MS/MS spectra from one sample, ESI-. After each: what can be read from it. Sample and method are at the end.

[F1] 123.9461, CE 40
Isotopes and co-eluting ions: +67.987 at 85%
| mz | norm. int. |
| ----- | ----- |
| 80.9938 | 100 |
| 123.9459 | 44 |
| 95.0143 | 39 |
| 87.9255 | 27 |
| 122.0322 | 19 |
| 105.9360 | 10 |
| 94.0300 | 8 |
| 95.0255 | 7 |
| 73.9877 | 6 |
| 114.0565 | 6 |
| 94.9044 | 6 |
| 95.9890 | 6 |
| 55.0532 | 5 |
Precursor loses 2 H2O to 87.9255. No formula scored well. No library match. RT 3.2 min.

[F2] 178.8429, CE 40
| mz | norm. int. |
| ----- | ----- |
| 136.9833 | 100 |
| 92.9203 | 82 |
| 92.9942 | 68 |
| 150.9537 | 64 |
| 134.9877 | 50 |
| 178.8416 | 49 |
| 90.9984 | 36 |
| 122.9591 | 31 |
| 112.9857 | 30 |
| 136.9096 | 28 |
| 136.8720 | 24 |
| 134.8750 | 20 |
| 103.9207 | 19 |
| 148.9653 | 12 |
Likely inorganic or metal-containing ion. Confidence 0.80. The spectrum may be mixed. RT 3.2 min.

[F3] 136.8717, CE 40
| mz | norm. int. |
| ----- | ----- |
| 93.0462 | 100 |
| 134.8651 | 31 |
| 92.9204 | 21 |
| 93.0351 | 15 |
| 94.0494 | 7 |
Likely inorganic or metal-containing ion. This scan alone may not settle the call. Confidence 0.78. The spectrum may be mixed. RT 3.2 min.

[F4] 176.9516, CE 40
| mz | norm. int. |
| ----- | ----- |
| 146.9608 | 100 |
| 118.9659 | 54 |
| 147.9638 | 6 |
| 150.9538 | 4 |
Likely inorganic or metal-containing ion. Confidence 0.80. The spectrum may be mixed. RT 3.2 min.

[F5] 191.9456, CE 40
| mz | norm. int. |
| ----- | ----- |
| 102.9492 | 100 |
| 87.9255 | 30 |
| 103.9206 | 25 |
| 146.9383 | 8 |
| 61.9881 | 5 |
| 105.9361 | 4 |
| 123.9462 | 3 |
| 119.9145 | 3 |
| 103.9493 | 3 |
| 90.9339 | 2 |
Likely inorganic or metal-containing ion. Confidence 0.80. The spectrum may be mixed. RT 3.2 min.

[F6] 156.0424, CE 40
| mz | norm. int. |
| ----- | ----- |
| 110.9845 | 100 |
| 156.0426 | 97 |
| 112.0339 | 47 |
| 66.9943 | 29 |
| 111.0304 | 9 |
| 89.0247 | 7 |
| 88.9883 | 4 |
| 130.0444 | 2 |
Precursor loses C2H7N to 110.9845. No formula scored well. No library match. RT 3.3 min.

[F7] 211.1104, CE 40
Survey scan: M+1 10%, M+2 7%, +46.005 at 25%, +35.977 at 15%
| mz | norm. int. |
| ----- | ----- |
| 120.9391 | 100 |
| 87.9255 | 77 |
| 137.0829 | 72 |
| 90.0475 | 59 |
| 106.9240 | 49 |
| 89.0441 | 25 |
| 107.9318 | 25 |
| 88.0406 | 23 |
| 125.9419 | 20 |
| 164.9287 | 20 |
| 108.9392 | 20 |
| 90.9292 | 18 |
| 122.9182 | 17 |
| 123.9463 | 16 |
No formula scored well. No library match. RT 3.4 min.

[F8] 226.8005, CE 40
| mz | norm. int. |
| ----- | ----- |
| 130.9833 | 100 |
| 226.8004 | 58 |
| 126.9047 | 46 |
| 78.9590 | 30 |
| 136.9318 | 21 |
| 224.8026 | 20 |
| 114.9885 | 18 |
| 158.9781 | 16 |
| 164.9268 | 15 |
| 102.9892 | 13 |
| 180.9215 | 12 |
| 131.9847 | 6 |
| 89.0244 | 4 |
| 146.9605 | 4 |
Likely inorganic or metal-containing ion. Confidence 0.80. The spectrum may be mixed. RT 3.4 min.

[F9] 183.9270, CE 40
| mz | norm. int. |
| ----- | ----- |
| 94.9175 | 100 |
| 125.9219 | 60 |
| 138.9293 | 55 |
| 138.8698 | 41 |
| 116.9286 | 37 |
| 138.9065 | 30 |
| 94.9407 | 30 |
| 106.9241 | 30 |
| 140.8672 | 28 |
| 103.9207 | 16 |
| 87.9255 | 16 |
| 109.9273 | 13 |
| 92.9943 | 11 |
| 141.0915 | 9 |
Likely inorganic or metal-containing ion. Confidence 0.80. RT 3.4 min.

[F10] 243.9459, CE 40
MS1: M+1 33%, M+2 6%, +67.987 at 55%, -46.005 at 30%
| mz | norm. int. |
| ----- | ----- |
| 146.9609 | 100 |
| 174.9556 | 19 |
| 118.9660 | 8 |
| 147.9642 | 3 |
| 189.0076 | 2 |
Likely inorganic or metal-containing ion. Confidence 0.80. RT 3.4 min.

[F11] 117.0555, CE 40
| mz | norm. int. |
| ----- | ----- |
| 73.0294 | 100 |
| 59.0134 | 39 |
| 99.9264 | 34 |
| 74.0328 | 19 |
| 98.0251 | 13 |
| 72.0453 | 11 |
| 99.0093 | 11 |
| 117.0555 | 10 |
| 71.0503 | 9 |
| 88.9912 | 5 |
Tentative composition C5H9O3-. The call may need more than this one scan. Confidence 0.84. The spectrum may be mixed. RT 3.5 min.
Peaks:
- 117.0555 = C5H9O3- precursor
- 73.0294 = C3H5O2-
- 71.0503 = C4H7O-
- 59.0134 = C2H3O2-

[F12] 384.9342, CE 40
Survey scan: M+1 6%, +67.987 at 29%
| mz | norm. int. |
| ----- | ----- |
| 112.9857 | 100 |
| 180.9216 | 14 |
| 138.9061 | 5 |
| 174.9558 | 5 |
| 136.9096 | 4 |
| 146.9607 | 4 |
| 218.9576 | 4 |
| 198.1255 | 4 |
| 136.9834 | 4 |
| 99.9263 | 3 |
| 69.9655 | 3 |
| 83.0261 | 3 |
Probably not a sample metabolite as such: salt cluster ion, C6O6F9Na2-. Confidence 0.94. RT 3.5 min.

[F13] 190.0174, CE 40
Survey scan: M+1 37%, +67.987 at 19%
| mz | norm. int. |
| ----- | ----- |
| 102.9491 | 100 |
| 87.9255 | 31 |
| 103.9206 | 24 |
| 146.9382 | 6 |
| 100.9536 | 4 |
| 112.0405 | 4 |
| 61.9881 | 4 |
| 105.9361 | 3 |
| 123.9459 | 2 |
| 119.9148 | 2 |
Probably not a sample metabolite as such: iron adduct ion, FeC5H12NO3-. Confidence 0.53. RT 3.5 min.

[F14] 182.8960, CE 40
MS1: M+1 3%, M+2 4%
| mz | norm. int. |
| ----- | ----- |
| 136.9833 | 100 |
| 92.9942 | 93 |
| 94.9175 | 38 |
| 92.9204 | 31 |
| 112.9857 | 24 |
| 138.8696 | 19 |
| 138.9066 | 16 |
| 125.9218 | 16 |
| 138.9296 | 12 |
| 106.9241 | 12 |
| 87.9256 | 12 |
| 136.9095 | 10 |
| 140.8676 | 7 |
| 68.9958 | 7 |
Likely inorganic or metal-containing ion. Confidence 0.80. RT 3.5 min.

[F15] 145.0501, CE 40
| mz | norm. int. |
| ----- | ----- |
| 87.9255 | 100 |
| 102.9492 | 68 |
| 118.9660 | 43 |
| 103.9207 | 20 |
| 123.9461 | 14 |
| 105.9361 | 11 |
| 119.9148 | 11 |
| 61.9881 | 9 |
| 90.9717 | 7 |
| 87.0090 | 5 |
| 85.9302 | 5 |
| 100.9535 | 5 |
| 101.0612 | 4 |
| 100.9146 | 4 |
Ion formula C6H9O4-; adduct and structure open. Much of the strong signal is not assigned to this ion. The spectrum may be mixed. RT 3.6 min.

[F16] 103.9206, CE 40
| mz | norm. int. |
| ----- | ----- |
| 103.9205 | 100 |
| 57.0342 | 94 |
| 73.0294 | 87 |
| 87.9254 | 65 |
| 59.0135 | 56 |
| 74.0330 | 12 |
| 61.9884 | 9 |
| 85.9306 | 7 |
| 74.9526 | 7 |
No formula scored well. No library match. RT 3.6 min.

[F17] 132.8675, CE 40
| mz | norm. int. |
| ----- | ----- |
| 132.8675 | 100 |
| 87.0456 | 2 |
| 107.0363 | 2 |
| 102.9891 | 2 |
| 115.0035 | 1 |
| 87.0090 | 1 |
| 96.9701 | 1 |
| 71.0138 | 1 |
No formula scored well. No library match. RT 3.6 min.

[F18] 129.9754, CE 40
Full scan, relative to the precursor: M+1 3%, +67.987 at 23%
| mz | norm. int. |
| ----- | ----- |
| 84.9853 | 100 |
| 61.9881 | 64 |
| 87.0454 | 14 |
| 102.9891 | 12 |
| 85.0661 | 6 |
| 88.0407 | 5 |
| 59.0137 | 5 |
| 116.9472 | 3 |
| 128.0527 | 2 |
No formula scored well. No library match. RT 3.6 min.

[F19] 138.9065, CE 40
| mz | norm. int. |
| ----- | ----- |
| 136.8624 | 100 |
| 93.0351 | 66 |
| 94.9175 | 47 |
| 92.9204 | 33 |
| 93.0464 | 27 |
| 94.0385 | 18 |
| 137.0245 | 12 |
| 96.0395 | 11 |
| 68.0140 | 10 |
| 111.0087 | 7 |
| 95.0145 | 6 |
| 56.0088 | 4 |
Likely inorganic or metal-containing ion. Confidence 0.80. The spectrum may be mixed. RT 3.6 min.

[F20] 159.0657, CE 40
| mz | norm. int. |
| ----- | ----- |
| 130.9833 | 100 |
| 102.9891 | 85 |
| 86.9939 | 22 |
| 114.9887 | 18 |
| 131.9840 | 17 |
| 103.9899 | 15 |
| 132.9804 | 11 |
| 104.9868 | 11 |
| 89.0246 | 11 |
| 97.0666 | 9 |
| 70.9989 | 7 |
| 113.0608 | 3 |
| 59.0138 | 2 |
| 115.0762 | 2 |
Tentative composition C7H11O4-. The call may need more than this one scan. Much of the strong signal is not assigned to this ion. The spectrum may be mixed. RT 3.6 min.

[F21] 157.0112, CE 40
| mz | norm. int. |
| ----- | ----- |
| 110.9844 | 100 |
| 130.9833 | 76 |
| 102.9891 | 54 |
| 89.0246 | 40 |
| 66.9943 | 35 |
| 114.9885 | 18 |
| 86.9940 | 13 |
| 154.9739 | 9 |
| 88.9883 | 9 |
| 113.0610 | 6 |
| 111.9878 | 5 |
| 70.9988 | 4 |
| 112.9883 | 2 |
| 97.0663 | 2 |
Ion formula C4H6NaO5-; adduct and structure open. This ion alone may not settle the call. Much of the strong signal is not assigned to this ion. The spectrum may be mixed. RT 3.7 min.

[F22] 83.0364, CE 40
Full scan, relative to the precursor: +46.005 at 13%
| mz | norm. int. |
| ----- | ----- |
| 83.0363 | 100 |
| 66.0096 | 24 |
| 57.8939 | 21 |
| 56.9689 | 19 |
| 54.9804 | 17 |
Tentative composition C2H3N4-. RT 3.7 min.

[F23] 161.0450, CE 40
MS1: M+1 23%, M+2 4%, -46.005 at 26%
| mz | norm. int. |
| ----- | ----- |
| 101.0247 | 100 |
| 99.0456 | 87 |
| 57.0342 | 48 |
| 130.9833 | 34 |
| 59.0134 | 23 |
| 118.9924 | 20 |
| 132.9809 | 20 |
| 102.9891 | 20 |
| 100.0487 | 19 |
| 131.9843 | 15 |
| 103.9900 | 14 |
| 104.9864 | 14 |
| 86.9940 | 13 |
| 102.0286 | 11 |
Precursor loses C2H4O2 to 101.0247. No formula scored well. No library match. RT 3.7 min.

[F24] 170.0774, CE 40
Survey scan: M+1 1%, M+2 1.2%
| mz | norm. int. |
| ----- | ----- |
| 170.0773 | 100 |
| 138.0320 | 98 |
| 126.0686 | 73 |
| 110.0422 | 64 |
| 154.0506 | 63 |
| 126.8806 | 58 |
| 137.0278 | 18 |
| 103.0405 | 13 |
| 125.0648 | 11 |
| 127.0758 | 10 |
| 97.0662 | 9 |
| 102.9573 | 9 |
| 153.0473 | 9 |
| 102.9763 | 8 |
No formula scored well. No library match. RT 3.7 min.

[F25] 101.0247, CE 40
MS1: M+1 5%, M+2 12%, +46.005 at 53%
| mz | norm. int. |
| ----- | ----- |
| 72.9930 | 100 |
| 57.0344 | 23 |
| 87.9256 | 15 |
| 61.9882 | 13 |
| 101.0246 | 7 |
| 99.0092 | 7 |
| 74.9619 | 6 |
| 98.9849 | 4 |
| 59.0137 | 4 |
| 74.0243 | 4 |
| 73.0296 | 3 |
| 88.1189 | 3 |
Precursor loses C2H4 to 72.9930, CO2 to 57.0344. No formula scored well. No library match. RT 3.8 min.

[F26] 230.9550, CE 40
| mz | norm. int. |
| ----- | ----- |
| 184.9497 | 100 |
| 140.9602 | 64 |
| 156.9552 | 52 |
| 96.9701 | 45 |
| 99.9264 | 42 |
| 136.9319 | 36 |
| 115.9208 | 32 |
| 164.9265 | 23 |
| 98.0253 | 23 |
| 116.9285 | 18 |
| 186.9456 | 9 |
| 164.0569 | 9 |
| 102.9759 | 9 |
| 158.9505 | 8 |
Likely inorganic or metal-containing ion. Confidence 0.80. RT 3.8 min.

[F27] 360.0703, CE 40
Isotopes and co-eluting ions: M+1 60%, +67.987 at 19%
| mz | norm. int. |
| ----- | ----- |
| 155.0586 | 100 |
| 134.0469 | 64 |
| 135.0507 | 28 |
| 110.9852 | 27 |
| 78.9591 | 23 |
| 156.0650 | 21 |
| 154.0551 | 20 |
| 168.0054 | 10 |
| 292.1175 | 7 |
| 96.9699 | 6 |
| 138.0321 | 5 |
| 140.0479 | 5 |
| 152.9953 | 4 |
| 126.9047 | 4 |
No formula scored well. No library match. RT 3.8 min.

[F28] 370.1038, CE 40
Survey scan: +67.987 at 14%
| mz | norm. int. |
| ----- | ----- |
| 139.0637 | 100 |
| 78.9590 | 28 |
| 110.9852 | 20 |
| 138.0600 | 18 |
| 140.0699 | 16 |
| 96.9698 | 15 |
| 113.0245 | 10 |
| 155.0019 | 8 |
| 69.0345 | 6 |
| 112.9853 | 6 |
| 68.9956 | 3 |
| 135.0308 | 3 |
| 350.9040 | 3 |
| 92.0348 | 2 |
No formula scored well. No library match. RT 3.8 min.

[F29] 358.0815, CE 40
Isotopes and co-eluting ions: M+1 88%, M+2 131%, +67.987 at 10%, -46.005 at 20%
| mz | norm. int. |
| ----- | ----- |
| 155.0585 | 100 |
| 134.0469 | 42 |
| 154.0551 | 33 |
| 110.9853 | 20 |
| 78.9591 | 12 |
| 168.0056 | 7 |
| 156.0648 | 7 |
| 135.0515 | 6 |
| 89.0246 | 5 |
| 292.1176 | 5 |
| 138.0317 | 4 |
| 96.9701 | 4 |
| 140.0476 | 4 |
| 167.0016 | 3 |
No formula scored well. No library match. RT 3.8 min.

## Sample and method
Organism: Caenorhabditis elegans
Method: negative mode
Fraction: 4.5-5 min
Treatment: heat shock
Run details: fractionation: fraction 4.5-5 min
Dataset: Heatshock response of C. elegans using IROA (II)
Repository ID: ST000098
